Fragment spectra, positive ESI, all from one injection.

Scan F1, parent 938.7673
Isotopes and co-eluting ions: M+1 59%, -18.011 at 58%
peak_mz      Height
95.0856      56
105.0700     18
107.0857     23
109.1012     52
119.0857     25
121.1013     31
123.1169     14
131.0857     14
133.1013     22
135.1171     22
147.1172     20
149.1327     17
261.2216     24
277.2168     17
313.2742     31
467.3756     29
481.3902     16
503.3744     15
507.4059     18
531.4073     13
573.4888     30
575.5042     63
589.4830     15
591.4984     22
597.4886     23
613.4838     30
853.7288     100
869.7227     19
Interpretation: Small ions: 149.1327 C11H17+, 147.1172 C11H15+, 135.1171 C10H15+, 131.0857 C10H11+, 123.1169 C9H15+, 121.1013 C9H13+, 119.0857 C9H11+, 109.1012 C8H13+, 107.0857 C8H11+, 105.0700 C8H9+, 95.0856 C7H11+. Formula: undetermined. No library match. RT = 8.3 min CE 35.

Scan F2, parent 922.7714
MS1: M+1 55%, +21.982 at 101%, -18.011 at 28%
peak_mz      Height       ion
95.0856      29           C7H11+
107.0856     10           C8H11+
109.1013     23           C8H13+
121.1013     13           C9H13+
135.1171     12           C10H15+
149.1326     11           C11H17+
161.1325     11           C12H17+
261.2217     13           C18H29O+
277.2167     13           C18H29O2+
313.2740     10           C19H37O3+
467.3748     12           C28H51O5+
477.3586     10           C29H49O5+
491.3747     14           C30H51O5+
505.3909     11           C31H53O5+
507.4067     22           C31H55O5+
531.4050     18
571.4730     12
573.4890     27           C37H65O4+
575.5049     29           C37H67O4+
587.4675     16
589.4833     15           C37H65O5+
591.4991     21           C37H67O5+
597.4878     15
603.4642     10
613.4833     15
631.4962     12
853.7289     100
869.7236     10           C55H97O7+ loss of 2 H2O + NH3
Interpretation: Best ion formula, uncertain: C55H104NO9+. Estimated probability 0.55. RT = 8.3 min CE 35.

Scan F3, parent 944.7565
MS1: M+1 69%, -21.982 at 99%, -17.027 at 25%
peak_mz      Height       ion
95.0855      17           C7H11+
107.0855     13           C8H11+
121.1012     15           C9H13+
131.0855     9            C10H11+
135.1170     14           C10H15+
147.1168     10           C11H15+
149.1327     11           C11H17+
151.1118     15           C10H15O+
161.1325     11           C12H17+
179.1433     21           C12H19O+
259.2062     11           C18H27O+
261.2218     13           C18H29O+
277.2167     96           C18H29O2+
293.2115     20           C18H29O3+
339.2903     10           C21H39O3+
351.2542     13           C21H35O4+
599.5050     38           C39H67O4+
601.5211     10           C39H69O4+
611.4683     46           C39H63O5+
615.4996     100          C39H67O5+
617.5159     14           C39H69O5+
627.4636     34           C39H63O6+
629.4799     11           C39H65O6+
631.4946     14           C39H67O6+
645.4733     19           C39H65O7+
828.6046     10
856.6348     18
909.7167     12           C57H97O8+ loss of H2O + NH3
Interpretation: Likely formula C57H98O9 ([M+NH4]+, ion C57H102NO9+). Estimated probability 0.86. RT = 8.3 min CE 35.

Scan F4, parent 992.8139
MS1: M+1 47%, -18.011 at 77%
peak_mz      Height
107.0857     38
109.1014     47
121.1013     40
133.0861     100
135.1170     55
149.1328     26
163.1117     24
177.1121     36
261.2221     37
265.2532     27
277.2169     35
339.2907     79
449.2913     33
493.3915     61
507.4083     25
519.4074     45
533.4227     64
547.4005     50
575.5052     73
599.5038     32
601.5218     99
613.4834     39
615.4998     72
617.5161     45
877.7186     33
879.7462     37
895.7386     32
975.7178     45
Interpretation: Small ions: 163.1117 C11H15O+, 149.1328 C11H17+, 135.1170 C10H15+, 121.1013 C9H13+, 109.1014 C8H13+, 107.0857 C8H11+. Formula: undetermined. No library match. RT = 8.3 min CE 35.

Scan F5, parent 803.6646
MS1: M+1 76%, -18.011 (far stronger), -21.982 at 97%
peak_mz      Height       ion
125.0001     6            C2H6O4P+
184.0738     100          C5H15NO4P+
Interpretation: Likely formula C45H91N2O7P ([M+H]+, ion C45H92N2O7P+). Estimated probability 0.75. RT = 8.3 min CE 35.

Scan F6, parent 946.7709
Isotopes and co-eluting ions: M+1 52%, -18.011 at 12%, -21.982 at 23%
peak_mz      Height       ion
95.0856      37           C7H11+
105.0699     17           C8H9+
107.0856     21           C8H11+
109.1012     25           C8H13+
121.1012     31           C9H13+
133.1013     22
135.1169     29           C10H15+
147.1169     17           C11H15+
149.1328     17           C11H17+
161.1327     20           C12H17+
179.1433     24           C12H19O+
261.2217     27           C18H29O+
277.2168     100          C18H29O2+
293.2117     19           C18H29O3+
489.3583     19           C30H49O5+
493.3904     33           C30H53O5+
573.4893     18           C37H65O4+
589.4841     76           C37H65O5+
599.5056     34           C39H67O4+
601.5174     19           C39H69O4+
611.4684     61
615.4994     33           C39H67O5+
616.5037     21
617.5109     39
627.4641     27
629.4792     26           C39H65O6+
877.7289     41
893.7219     17           C57H97O7+ loss of 2 H2O + NH3
Interpretation: Best ion formula, uncertain: C57H104NO9+. RT = 8.3 min CE 35.

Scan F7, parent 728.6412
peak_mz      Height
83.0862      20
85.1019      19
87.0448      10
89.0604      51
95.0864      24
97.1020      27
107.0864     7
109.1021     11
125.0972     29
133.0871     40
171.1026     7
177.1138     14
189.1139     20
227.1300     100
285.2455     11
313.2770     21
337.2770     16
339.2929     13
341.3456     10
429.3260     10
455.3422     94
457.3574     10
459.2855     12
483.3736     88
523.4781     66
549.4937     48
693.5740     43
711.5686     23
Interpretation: Small ions: 89.0604 C4H9O2+, 87.0448 C4H7O2+, 85.1019 C6H13+, 83.0862 C6H11+. Possible markers: 89.0604 (polyethylene glycol unit). Formula: undetermined. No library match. The spectrum may be mixed. RT = 8.3 min CE 35.

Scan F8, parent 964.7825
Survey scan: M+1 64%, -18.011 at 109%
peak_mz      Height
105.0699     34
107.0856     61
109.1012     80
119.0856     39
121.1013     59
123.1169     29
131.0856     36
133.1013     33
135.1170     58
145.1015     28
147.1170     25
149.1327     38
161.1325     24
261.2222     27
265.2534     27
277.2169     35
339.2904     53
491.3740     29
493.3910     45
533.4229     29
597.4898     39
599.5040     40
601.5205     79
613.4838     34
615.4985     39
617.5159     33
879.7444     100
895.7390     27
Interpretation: Small ions: 161.1325 C12H17+, 149.1327 C11H17+, 147.1170 C11H15+, 145.1015 C11H13+, 135.1170 C10H15+, 131.0856 C10H11+, 123.1169 C9H15+, 121.1013 C9H13+, 119.0856 C9H11+, 109.1012 C8H13+, 107.0856 C8H11+, 105.0699 C8H9+. Formula: undetermined. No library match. RT = 8.3 min CE 35.

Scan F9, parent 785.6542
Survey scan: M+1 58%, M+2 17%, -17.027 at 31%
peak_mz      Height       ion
86.0965      6            C5H12N+
125.0000     5            C2H6O4P+
184.0738     100          C5H15NO4P+
Interpretation: Likely formula C45H89N2O6P ([M+H]+, ion C45H90N2O6P+). Likely class: Sphingolipids. Estimated probability 0.90. RT = 8.3 min CE 35.

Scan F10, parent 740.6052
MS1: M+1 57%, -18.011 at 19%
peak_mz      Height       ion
83.0856      22           C6H11+
93.0700      5            C7H9+
95.0856      15           C7H11+
97.1013      5            C7H13+
109.1013     10           C8H13+
111.0806     14           C7H11O+
121.1014     7            C9H13+
133.0860     4
135.1170     5            C10H15+
139.0755     5            C8H11O2+
157.0862     13           C8H13O3+
175.0969     25           C8H15O4+
213.1127     100          C11H17O4+
265.2532     5            C18H33O+
313.2746     4            C19H37O3+
339.2907     5            C21H39O3+
367.3377     5            C27H43+
441.3231     50           C25H45O6+
449.3282     16
467.3389     63           C27H47O6+
469.3543     31           C27H49O6+
477.3595     15
495.3705     52           C29H51O6+
523.4735     4            C33H63O4+
549.4896     67           C35H65O4+ loss of C8H17NO4
575.5056     6            C37H67O4+ loss of C6H15NO4
705.5688     70           C43H77O7+ loss of H2O + NH3
Interpretation: Best ion formula, uncertain: C43H82NO8+. RT = 8.3 min CE 35.

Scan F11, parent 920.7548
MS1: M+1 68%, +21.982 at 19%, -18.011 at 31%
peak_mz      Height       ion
93.0700      23           C7H9+
95.0856      31           C7H11+
105.0699     13           C8H9+
107.0856     18           C8H11+
109.1012     29           C8H13+
121.1013     19           C9H13+
123.1170     15           C9H15+
135.1168     21           C10H15+
149.1326     13           C11H17+
261.2214     18           C18H29O+
277.2168     46           C18H29O2+
279.2322     19           C18H31O2+
313.2745     20           C19H37O3+
467.3749     23           C28H51O5+
573.4897     37           C37H65O4+
575.5038     24           C37H67O4+
587.4680     26           C37H63O5+
589.4841     100          C37H65O5+
590.4862     13
591.4977     39           C37H67O5+
603.4638     25           C37H63O6+
613.4810     17
615.4995     18           C39H67O5+
617.5144     17           C39H69O5+
629.4778     33
851.7141     43
867.7080     24           C55H95O7+ loss of 2 H2O + NH3
885.7133     13
Interpretation: Best ion formula, uncertain: C55H102NO9+. RT = 8.3 min CE 35.

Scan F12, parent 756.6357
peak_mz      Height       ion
84.0002      7
84.9746      7
85.1010      10           C6H13+
87.0442      20           C4H7O2+
89.0598      100
93.0524      8
93.9077      7
97.1013      10           C7H13+
109.1010     10           C8H13+
115.0931     8
117.0911     14           C6H13O2+
119.0514     9
123.1207     9
133.0862     81
177.1123     27
221.1391     20
293.0287     13
313.2752     18           C19H37O3+
339.2914     20           C24H37N+•
345.1774     15           C16H27NO7+•
425.3635     20           C26H49O4+
483.3322     15
501.4777     14
549.4884     49           C35H65O4+
551.5027     22           C35H67O4+
577.5174     25           C37H69O4+ loss of C7H17NO4
665.3495     15
686.8088     15
Interpretation: Best ion formula, uncertain: C44H86NO8+. A better scan would help confirm this. Estimated probability 0.71. The spectrum may be mixed. RT = 8.3 min CE 35.

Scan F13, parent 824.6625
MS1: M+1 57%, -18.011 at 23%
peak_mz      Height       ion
93.0697      11           C7H9+
95.0853      23           C7H11+
97.1010      7            C7H13+
107.0854     11           C8H11+
109.1010     19           C8H13+
121.1010     24           C9H13+
131.0854     11           C10H11+
135.1167     9            C10H15+
149.0960     13           C10H13O+
167.1066     15           C10H15O2+
251.1277     9            C14H19O4+
269.1385     10           C14H21O5+
313.2741     18           C19H37O3+
339.2899     22           C21H39O3+
491.3754     7            C30H51O5+
493.3903     16           C30H53O5+
495.4420     9            C31H59O4+
507.3694     40           C30H51O6+
525.3801     100          C30H53O7+
533.3841     16
533.4233     9
547.4727     7            C35H63O4+
551.3954     97           C32H55O7+
575.5049     9            C37H67O4+
577.5206     100          C37H69O4+
589.4833     8            C37H65O5+
603.5358     23           C39H71O4+
771.6187     9
Interpretation: Best ion formula, uncertain: C48H90NO9+. RT = 8.3 min CE 35.

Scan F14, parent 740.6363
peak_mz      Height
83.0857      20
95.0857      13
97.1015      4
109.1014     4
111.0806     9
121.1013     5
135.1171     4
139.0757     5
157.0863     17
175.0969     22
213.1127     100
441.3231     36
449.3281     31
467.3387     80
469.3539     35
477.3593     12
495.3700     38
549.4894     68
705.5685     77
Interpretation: Small ions: 157.0863 C8H13O3+, 139.0757 C8H11O2+, 111.0806 C7H11O+, 95.0857 C7H11+, 83.0857 C6H11+. Formula: undetermined. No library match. The spectrum may be mixed. RT = 8.3 min CE 35.

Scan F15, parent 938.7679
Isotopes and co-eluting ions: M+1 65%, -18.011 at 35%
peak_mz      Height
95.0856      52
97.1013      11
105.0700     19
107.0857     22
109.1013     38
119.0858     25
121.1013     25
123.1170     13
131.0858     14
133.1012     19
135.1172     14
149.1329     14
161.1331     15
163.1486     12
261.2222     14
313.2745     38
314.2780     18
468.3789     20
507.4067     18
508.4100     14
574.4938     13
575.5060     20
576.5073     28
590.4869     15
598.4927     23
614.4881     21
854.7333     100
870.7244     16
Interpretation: Small ions: 163.1486 C12H19+, 161.1331 C12H17+, 149.1329 C11H17+, 135.1172 C10H15+, 131.0858 C10H11+, 123.1170 C9H15+, 121.1013 C9H13+, 119.0858 C9H11+, 109.1013 C8H13+, 107.0857 C8H11+, 105.0700 C8H9+, 97.1013 C7H13+, 95.0856 C7H11+. Formula: undetermined. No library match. RT = 8.4 min CE 35.

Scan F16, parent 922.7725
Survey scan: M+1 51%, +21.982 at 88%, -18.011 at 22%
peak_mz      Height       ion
95.0856      48           C7H11+
97.1013      14           C7H13+
107.0855     16           C8H11+
109.1013     32           C8H13+
119.0856     14           C9H11+
121.1012     25           C9H13+
123.1170     12           C9H15+
133.1013     14
135.1170     19           C10H15+
149.1328     13           C11H17+
159.1171     14           C12H15+
161.1328     13           C12H17+
261.2219     21           C18H29O+
313.2746     17           C19H37O3+
467.3754     19
491.3751     22           C30H51O5+
493.3895     15           C30H53O5+
507.4059     14           C31H55O5+
571.4722     14
573.4887     23           C37H65O4+
575.5043     37           C37H67O4+
587.4670     22
589.4840     20           C37H65O5+
591.4976     30           C37H67O5+
597.4891     14
613.4841     14
851.7137     13           C55H95O6+ loss of H9NO3
853.7289     100
Interpretation: Best ion formula, uncertain: C55H104NO9+. Estimated probability 0.55. RT = 8.4 min CE 35.

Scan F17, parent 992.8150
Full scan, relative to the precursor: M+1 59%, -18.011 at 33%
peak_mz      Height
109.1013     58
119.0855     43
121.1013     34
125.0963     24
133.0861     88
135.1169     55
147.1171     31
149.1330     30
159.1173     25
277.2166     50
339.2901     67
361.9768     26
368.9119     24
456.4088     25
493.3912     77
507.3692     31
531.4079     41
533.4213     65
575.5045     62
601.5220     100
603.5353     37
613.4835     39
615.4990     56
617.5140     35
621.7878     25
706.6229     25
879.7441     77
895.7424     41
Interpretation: Small ions: 159.1173 C12H15+, 149.1330 C11H17+, 147.1171 C11H15+, 135.1169 C10H15+, 125.0963 C8H13O+, 121.1013 C9H13+, 119.0855 C9H11+, 109.1013 C8H13+. Formula: undetermined. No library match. RT = 8.4 min CE 35.

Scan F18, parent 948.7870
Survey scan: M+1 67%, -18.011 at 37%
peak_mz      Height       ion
95.0856      36           C7H11+
107.0856     14           C8H11+
109.1012     28           C8H13+
119.0856     14           C9H11+
121.1013     21           C9H13+
133.0860     17
133.1014     15
135.1170     17           C10H15+
149.1327     14           C11H17+
261.2215     17           C18H29O+
277.2169     31           C18H29O2+
339.2906     19           C21H39O3+
491.3753     14           C30H51O5+
493.3908     34           C30H53O5+
531.4055     16           C33H55O5+
533.4224     14           C33H57O5+
575.5047     12           C37H67O4+
589.4840     26           C37H65O5+
597.4896     25
599.5051     20           C39H67O4+
601.5202     41           C39H69O4+
613.4840     26
615.4988     22           C39H67O5+
617.5137     23           C39H69O5+
629.4813     15
631.4944     22           C39H67O6+
879.7445     100
895.7389     19           C57H99O7+ loss of 2 H2O + NH3
Interpretation: Best ion formula, uncertain: C57H106NO9+. Estimated probability 0.69. RT = 8.4 min CE 35.

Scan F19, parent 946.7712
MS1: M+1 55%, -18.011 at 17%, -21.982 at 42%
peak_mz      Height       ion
95.0856      34           C7H11+
105.0699     19           C8H9+
107.0856     21           C8H11+
109.1013     24           C8H13+
119.0856     19           C9H11+
121.1013     19           C9H13+
135.1170     23           C10H15+
151.1120     18           C10H15O+
179.1432     19           C12H19O+
243.2112     18           C18H27+
261.2217     28           C18H29O+
277.2167     100          C18H29O2+
278.2200     22
339.2902     20           C21H39O3+
489.3591     18           C30H49O5+
493.3908     29           C30H53O5+
573.4887     18           C37H65O4+
589.4839     35           C37H65O5+
599.5048     39           C39H67O4+
601.5184     21           C39H69O4+
611.4677     41
613.4819     22           C39H65O5+
615.4998     53           C39H67O5+
616.5032     23
617.5119     49           C39H69O5+
627.4627     18
629.4780     41           C39H65O6+
877.7288     42
Interpretation: Best ion formula, uncertain: C57H104NO9+. RT = 8.4 min CE 35.

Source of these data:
Source: Homo sapiens
MS platform: Obitrap ID-X Tribrid
Sample metadata: method: reversed-phase C18, positive ESI, lipidomics; time: 2-10 days (fresh, pre-placement); material: tibial bone; clinical group: deceased body donor; decomposition stage: Fresh
Data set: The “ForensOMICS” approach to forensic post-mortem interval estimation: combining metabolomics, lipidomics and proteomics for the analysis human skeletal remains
